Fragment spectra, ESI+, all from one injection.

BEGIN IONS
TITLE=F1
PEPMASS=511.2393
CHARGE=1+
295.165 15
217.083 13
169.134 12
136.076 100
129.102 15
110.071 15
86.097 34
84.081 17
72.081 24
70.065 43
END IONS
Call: Fragments with one fitting formula: 169.134 C9H17N2O+, 136.076 C8H10NO+, 129.102 C6H13N2O+, 110.071 C5H8N3+, 86.097 C5H12N+, 84.081 C5H10N+, 72.081 C4H10N+, 70.065 C4H8N+. Possible markers: 136.076 (tyrosine immonium), 110.071 (histidine immonium), 86.097 (leucine or isoleucine immonium). Candidate ion formulas, none certain: C23H35N4O9+ 0.16. tR 155 s.

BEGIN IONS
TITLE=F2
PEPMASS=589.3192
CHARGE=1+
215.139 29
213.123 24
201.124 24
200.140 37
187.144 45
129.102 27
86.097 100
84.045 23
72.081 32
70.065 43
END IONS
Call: Fragments with one fitting formula: 129.102 C6H13N2O+, 86.097 C5H12N+, 84.045 C4H6NO+, 72.081 C4H10N+, 70.065 C4H8N+. Possible markers: 86.097 (leucine or isoleucine immonium), 84.045 (glutamate or glutamine fragment), 70.065 (proline immonium). Candidate ion formulas, none certain: C25H45N6O10+ 0.28. tR 156 s.

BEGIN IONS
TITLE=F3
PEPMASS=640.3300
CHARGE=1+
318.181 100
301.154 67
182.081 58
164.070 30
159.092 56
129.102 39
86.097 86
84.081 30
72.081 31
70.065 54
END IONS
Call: Fragments with one fitting formula: 159.092 C10H11N2+, 129.102 C6H13N2O+, 86.097 C5H12N+, 84.081 C5H10N+, 72.081 C4H10N+, 70.065 C4H8N+. Possible markers: 159.092 (tryptophan immonium), 86.097 (leucine or isoleucine immonium), 84.081 (lysine or pipecolate immonium). tR 169 s.

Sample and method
Organism or sample type: Homo sapiens
Instrument: Q Exactive
Preparation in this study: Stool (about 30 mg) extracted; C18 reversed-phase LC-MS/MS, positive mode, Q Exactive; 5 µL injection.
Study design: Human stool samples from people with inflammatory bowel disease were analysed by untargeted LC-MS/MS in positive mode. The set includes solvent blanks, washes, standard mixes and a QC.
Material: feces
Clinical group: inflammatory bowel disease
Method: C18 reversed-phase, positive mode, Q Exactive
Study: SEED - Hyperbaric
